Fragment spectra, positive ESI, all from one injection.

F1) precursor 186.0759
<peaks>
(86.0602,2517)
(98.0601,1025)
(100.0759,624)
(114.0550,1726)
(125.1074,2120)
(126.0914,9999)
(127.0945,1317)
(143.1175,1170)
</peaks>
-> C8H12NO4+; most likely C8H11NO4 as [M+H]+. No structure assigned. Estimated probability 0.90. Elutes at 45 s.
Assigned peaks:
  86.0602 = C4H8NO+
  98.0601 = C5H8NO+ (C3H4O3 lost)
  100.0759 = C5H10NO+ (C3H2O3 lost)
  114.0550 = C5H8NO2+ (C3H4O2 lost)

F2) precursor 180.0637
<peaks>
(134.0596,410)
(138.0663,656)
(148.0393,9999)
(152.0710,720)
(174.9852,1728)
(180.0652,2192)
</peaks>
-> Fragments with one fitting formula: 138.0663 C6H8N3O+. Elutes at 46 s.

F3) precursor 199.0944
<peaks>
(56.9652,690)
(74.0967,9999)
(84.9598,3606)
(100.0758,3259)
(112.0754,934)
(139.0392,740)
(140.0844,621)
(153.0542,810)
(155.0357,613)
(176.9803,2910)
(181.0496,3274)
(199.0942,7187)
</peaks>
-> Best ion formula, uncertain: C8H16NaO4+. This ion alone may not settle the call. Some main peaks are unassigned, so the spectrum may be mixed. Elutes at 46 s.

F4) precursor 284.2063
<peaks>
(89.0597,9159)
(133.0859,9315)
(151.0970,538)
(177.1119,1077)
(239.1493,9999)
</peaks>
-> [M+NH4]+ of C12H26O6; best candidate, uncertain: 3,6,9,12,15-Pentaoxaheptadecan-1-ol, CCOCCOCCOCCOCCOCCO. Likely class: Organooxygen compounds. Estimated probability 0.55. Elutes at 49 s.
Possible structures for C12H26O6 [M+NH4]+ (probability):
  3,6,9,12,15-Pentaoxaheptadecan-1-ol, CCOCCOCCOCCOCCOCCO 0.55
  something else 0.45
Assigned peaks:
  89.0597 = C4H9O2+
  133.0859 = C6H13O3+
  151.0970 = C6H15O4+
  239.1493 = C10H23O6+ (C2H7N lost)

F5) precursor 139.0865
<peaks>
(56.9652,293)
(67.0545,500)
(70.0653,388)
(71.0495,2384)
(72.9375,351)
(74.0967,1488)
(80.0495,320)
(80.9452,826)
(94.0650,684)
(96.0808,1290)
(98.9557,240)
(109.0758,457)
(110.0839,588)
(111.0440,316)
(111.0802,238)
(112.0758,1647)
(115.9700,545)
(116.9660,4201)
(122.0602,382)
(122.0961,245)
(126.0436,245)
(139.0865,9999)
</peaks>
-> Best ion formula, uncertain: C7H11N2O+. Estimated probability 0.76. Elutes at 50 s.
Assigned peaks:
  67.0545 = C5H7+ (C2H4N2O lost)
  70.0653 = C4H8N+ (C3H3NO lost)
  71.0495 = C4H7O+ (C3H4N2 lost)
  80.0495 = C5H6N+ (C2H5NO lost)
  94.0650 = C6H8N+ (CH3NO lost)
  96.0808 = C6H10N+ (HNCO lost)
  109.0758 = C6H9N2+ (CH2O lost)
  112.0758 = C6H10NO+ (HCN lost)
  122.0602 = C7H8NO+ (NH3 lost)
  139.0865 = C7H11N2O+ precursor

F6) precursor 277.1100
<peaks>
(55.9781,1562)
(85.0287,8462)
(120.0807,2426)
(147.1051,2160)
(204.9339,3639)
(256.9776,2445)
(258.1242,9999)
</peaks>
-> Fragments with one fitting formula: 120.0807 C8H10N+, 85.0287 C4H5O2+. Commonly read as 120.0807 (phenylalanine immonium), though other structures fit. Elutes at 51 s.

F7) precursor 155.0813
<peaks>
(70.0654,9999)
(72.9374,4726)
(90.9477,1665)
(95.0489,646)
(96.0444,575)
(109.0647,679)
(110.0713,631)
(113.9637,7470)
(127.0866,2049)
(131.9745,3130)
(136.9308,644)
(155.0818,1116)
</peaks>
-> [M+H]+ of C7H10N2O2; probably Cyclo-prolylglycine, O=C1NCC(=O)N2CCCC12 or a near isomer. Some main peaks are unassigned, so the spectrum may be mixed. Elutes at 51 s.

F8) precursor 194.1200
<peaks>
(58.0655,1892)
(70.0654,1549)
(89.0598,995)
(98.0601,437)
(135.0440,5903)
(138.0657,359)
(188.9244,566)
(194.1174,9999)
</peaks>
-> C11H16NO2+; most likely C11H15NO2 as [M+H]+. No structure assigned. Estimated probability 0.86. Elutes at 52 s.
Possible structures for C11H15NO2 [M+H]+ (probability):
  Butyl 4-aminobenzoate, CCCCOC(=O)c1ccc(N)cc1 0.28
  pentyl pyridine-4-carboxylate, CCCCCOC(=O)c1ccncc1 0.07
  something else 0.65
Assigned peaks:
  58.0655 = C3H8N+
  70.0654 = C4H8N+
  98.0601 = C5H8NO+ (C6H8O lost)
  135.0440 = C8H7O2+ (C3H9N lost)
  194.1174 = C11H16NO2+ precursor

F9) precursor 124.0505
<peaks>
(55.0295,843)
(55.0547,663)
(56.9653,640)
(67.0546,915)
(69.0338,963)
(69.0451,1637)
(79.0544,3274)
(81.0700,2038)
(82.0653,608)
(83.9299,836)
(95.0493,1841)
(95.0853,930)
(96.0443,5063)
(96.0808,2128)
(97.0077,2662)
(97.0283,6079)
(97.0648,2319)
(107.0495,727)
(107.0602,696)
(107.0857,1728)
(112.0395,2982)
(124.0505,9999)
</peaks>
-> Best ion formula, uncertain: C5H6N3O+. Elutes at 53 s.

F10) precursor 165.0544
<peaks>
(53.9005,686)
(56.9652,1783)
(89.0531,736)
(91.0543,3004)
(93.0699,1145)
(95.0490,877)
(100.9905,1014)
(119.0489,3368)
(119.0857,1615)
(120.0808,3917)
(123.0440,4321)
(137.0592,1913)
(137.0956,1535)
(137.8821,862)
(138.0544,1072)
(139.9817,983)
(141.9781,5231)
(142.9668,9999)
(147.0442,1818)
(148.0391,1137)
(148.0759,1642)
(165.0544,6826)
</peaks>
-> Mass differences fit CO to 137.0592, C2H2O to 123.0440, CH2O2 to 119.0489, C2H2O3 to 91.0543. Fragments with one fitting formula: 123.0440 C7H7O2+, 95.0490 C6H7O+, 93.0699 C7H9+, 91.0543 C7H7+. Commonly read as 91.0543 (benzyl or tropylium), though other structures fit. Elutes at 53 s.

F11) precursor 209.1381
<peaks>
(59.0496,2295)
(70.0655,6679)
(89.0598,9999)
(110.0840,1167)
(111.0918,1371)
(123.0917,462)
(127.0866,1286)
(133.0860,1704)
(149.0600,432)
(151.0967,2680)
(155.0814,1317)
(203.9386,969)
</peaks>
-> Fragments with one fitting formula: 151.0967 C6H15O4+, 133.0860 C6H13O3+, 127.0866 C6H11N2O+, 111.0918 C6H11N2+, 89.0598 C4H9O2+, 70.0655 C4H8N+, 59.0496 C3H7O+. Commonly read as 133.0860 (polyethylene glycol unit), 89.0598 (polyethylene glycol unit), 70.0655 (proline immonium), though other structures fit. Elutes at 55 s.

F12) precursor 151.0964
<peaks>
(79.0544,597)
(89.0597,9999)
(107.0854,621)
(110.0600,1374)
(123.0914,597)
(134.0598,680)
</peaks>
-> [M+H]+ of C6H14O4; a weak lead is Triethylene glycol, OCCOCCOCCO or something close to it. Likely class: Organooxygen compounds. Estimated probability 0.52. Elutes at 55 s.
Possible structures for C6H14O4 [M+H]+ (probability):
  Triethylene glycol, OCCOCCOCCO 0.22
  something else 0.78
Assigned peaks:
  79.0544 = C6H7+ (H8O4 lost)
  89.0597 = C4H9O2+ (C2H6O2 lost)

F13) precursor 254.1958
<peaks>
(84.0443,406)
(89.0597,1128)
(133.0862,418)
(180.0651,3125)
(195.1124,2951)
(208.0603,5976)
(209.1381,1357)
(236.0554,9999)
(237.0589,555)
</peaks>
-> Best ion formula, uncertain: C11H28NO5+. This scan alone may not settle the call. Some main peaks are unassigned, so the spectrum may be mixed. Elutes at 55 s.

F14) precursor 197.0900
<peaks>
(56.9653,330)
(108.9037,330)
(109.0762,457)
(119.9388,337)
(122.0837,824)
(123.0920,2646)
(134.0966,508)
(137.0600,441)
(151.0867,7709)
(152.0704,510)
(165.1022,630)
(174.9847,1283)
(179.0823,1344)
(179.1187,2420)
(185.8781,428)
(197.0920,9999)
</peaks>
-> C9H13N2O3+; most likely C9H12N2O3 as [M+H]+. No structure assigned. Estimated probability 0.77. Elutes at 56 s.
Assigned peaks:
  109.0762 = C6H9N2+ (C3H4O3 lost)
  122.0837 = C7H10N2+•
  123.0920 = C7H11N2+ (C2H2O3 lost)
  137.0600 = C8H9O2+ (CH4N2O lost)
  151.0867 = C8H11N2O+ (CH2O2 lost)
  152.0704 = C8H10NO2+ (CH3NO lost)
  179.0823 = C9H11N2O2+ (H2O lost)
  197.0920 = C9H13N2O3+ precursor

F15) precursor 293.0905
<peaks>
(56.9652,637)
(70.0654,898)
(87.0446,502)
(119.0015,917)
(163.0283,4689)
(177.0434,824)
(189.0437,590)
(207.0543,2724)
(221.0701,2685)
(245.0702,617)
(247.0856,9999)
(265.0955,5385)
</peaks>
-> Mass differences fit CO to 265.0955, CH2O2 to 247.0856. Fragments with one fitting formula: 87.0446 C4H7O2+, 70.0654 C4H8N+. Elutes at 57 s.

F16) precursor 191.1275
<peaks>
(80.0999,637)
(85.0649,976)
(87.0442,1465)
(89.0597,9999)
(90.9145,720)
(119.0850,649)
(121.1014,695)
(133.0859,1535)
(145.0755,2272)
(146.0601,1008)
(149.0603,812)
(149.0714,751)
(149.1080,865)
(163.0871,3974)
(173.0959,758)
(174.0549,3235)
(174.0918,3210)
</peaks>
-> C9H19O4+; most likely C9H18O4 as [M+H]+. No structure assigned. Elutes at 59 s.

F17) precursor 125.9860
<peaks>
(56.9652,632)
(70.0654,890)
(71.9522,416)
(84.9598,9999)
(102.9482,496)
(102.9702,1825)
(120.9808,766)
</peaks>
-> Probably not a sample metabolite as such: calcium adduct ion, CaC3H4NO2+. Estimated probability 0.65. Elutes at 59 s.

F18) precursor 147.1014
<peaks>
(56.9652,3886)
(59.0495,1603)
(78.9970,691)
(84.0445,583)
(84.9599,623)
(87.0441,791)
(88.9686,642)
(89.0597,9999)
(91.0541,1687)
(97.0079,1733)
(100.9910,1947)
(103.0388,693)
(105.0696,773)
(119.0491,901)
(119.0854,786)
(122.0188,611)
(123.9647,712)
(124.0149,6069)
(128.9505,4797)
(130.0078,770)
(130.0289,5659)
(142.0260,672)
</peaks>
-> Fragments with one fitting formula: 103.0388 C4H7O3+, 89.0597 C4H9O2+, 87.0441 C4H7O2+, 59.0495 C3H7O+. Commonly read as 89.0597 (polyethylene glycol unit), though other structures fit. Elutes at 60 s.

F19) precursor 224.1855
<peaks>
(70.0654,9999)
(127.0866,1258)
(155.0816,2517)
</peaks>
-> Best ion formula, uncertain: C10H26NO4+. This scan alone may not settle the call. Estimated probability 0.71. Elutes at 61 s.
Possible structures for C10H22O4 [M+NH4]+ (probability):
  Triethylene glycol monobutyl ether, CCCCOCCOCCOCCO 0.10
  something else 0.90
Assigned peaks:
  70.0654 = C4H8N+

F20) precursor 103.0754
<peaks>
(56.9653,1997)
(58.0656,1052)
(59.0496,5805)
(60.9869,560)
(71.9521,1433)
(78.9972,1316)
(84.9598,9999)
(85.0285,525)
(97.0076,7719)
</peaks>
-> Composition C5H11O2+; not identified further. Some main peaks are unassigned, so the spectrum may be mixed. Elutes at 62 s.

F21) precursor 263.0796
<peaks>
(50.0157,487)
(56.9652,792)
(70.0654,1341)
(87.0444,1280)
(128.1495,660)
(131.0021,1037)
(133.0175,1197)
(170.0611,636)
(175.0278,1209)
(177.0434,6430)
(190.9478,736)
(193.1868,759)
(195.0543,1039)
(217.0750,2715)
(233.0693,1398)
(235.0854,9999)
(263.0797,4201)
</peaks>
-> Reads as metal adduct ion. Estimated probability 0.70. Elutes at 63 s.

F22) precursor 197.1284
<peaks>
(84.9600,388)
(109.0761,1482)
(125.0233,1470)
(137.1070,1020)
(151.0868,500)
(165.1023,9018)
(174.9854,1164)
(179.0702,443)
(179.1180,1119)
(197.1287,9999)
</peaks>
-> C10H17N2O2+; most likely C10H16N2O2 as [M+H]+. No structure assigned. Estimated probability 0.78. Elutes at 64 s.
Assigned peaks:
  109.0761 = C6H9N2+ (C4H8O2 lost)
  137.1070 = C8H13N2+ (C2H4O2 lost)
  151.0868 = C8H11N2O+ (C2H6O lost)
  165.1023 = C9H13N2O+ (CH4O lost)
  179.1180 = C10H15N2O+ (H2O lost)
  197.1287 = C10H17N2O2+ precursor

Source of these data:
Sample origin: Homo sapiens
Acquired on: Q Exactive
Sample: material: saliva; time: 12:00 h; extract: 80% methanol
Title: SEED - Saliva Dataset
